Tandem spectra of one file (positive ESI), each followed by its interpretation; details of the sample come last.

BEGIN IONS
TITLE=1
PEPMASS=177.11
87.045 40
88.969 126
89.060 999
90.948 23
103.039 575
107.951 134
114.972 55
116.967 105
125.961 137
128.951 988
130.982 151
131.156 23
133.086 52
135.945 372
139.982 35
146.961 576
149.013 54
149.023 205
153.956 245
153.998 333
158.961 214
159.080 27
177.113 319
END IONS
The ion at 89.060 would be the monomer if this is a proton-bound dimer. Low-mass fragments fit 103.039 C4H7O3+. Retention 65 s.

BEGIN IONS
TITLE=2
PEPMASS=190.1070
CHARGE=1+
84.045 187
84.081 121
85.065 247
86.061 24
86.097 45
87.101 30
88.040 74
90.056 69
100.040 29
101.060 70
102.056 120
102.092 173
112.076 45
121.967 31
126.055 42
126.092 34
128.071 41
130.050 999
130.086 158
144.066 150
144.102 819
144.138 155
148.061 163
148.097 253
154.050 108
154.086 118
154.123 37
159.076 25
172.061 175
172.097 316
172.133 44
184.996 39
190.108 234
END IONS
Low-mass fragments fit 148.097 C6H14NO3+, 144.102 C7H14NO2+, 144.066 C6H10NO3+, 130.086 C6H12NO2+, 130.050 C5H8NO3+, 102.092 C5H12NO+, 102.056 C4H8NO2+, 101.060 C5H9O2+, 90.056 C3H8NO2+, 88.040 C3H6NO2+, 85.065 C5H9O+, 84.081 C5H10N+, 84.045 C4H6NO+. Retention 50 s.

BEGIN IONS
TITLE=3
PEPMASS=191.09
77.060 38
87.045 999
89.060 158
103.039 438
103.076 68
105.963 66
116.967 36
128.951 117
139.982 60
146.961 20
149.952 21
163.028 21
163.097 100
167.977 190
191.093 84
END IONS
Low-mass fragments fit 103.076 C5H11O2+, 103.039 C4H7O3+, 89.060 C4H9O2+, 87.045 C4H7O2+. Retention 54 s.

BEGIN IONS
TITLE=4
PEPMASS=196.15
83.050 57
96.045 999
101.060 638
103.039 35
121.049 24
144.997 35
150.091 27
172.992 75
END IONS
No confident match or formula. Retention 48 s.

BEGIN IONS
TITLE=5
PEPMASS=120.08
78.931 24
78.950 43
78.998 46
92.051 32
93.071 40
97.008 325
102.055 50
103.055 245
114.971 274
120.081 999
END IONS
Low-mass fragments fit 103.055 C8H7+, 93.071 C7H9+. Retention 83 s.

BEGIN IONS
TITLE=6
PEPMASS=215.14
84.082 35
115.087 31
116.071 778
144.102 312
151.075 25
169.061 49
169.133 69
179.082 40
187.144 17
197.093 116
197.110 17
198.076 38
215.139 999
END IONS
Low-mass fragments fit 116.071 C5H10NO2+. Retention 48 s.

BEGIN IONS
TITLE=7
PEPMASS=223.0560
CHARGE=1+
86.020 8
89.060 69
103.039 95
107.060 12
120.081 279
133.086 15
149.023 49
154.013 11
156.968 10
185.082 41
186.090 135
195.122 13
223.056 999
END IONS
Unknown. Retention 73 s.

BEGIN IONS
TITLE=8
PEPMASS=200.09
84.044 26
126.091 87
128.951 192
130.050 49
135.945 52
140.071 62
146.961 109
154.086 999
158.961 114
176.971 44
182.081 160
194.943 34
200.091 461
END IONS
Low-mass fragments fit 140.071 C7H10NO2+. Retention 62 s.

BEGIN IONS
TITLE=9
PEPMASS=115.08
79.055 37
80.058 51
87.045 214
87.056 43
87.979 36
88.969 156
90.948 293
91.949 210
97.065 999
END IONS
No annotation. Retention 85 s.

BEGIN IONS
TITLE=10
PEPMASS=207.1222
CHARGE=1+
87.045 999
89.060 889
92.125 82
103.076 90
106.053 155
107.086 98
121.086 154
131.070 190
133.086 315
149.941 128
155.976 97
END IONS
Low-mass fragments fit 121.086 C5H13O3+, 107.086 C8H11+, 103.076 C5H11O2+, 89.060 C4H9O2+, 87.045 C4H7O2+. Retention 83 s.

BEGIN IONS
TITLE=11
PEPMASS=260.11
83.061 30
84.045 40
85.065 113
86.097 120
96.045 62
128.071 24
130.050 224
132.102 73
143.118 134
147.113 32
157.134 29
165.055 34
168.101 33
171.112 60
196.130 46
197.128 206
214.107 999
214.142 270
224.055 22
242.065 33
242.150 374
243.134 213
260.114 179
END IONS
Low-mass fragments fit 96.045 C5H6NO+, 86.097 C5H12N+, 85.065 C5H9O+. Retention 62 s.

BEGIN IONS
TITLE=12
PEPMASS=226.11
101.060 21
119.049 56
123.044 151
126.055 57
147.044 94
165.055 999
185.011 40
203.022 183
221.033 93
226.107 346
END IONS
Unassigned. Retention 87 s.

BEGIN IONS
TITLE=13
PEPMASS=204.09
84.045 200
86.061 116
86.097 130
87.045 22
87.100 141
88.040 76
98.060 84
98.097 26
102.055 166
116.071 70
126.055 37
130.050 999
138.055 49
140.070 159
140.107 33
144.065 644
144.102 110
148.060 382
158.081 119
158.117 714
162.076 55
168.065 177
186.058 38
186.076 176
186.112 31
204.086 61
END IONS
Low-mass fragments fit 98.060 C5H8NO+, 86.097 C5H12N+, 86.061 C4H8NO+, 84.045 C4H6NO+. Retention 49 s.

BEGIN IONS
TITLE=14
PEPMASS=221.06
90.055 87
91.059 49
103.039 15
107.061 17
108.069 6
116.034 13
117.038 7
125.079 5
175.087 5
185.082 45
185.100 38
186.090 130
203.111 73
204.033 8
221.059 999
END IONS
Low-mass fragments fit 116.034 C4H6NO3+, 107.061 C6H7N2+, 103.039 C4H7O3+, 90.055 C3H8NO2+. Retention 71 s.

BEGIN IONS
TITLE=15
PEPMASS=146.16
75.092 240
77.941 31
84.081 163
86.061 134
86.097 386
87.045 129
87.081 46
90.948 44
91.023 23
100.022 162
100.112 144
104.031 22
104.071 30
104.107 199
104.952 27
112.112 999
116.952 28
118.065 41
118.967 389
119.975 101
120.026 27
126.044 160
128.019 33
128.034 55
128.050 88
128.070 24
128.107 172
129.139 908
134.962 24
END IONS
Unassigned. Retention 69 s.

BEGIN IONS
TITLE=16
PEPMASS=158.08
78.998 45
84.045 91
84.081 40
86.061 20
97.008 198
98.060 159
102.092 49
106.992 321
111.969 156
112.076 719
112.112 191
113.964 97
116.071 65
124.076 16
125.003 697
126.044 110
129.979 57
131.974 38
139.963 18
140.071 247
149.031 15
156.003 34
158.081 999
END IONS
Low-mass fragments fit 116.071 C5H10NO2+, 112.076 C6H10NO+, 102.092 C5H12NO+, 98.060 C5H8NO+, 84.081 C5H10N+, 84.045 C4H6NO+. Retention 68 s.

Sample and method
Sample origin: Homo sapiens
Acquired on: Q Exactive
Study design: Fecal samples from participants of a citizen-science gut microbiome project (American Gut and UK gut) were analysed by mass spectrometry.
Material: feces
Method: Q Exactive
Dataset: AMG SeedGrant
Repository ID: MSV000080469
